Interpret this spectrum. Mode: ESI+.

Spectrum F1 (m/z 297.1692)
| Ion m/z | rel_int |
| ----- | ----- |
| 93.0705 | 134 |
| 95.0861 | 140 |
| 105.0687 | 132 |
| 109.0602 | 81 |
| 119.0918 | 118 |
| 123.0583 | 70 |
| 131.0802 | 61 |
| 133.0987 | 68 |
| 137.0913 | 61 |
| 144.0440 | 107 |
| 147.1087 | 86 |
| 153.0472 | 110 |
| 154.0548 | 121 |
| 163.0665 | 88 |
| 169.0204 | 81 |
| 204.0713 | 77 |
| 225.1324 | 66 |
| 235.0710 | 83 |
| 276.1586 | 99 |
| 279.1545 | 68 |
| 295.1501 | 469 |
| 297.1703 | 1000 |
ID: By mass alone: 95.0861 C7H11+, 93.0705 C7H9+. Elutes at 2.0 min.

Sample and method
Species: Streptomyces sp. QL37
Mass spectrometer: microTOF LC
Preparation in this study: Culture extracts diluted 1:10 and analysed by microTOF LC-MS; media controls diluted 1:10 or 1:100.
Study design: Extracts of Streptomyces sp. QL37 wild type, lug gene mutants and strains with lug genes expressed from an ermE promoter were grown on MM and R5 media and analysed alongside media controls and a lugdunomycin standard. The design tests the role of lug genes in lugdunomycin production.
Sample: genotype: overexpression of lugOIV under ermE promoter; medium: minimal medium (MM)
Project: Streptomyces species QL37 standards
Keywords: standards, pure compounds
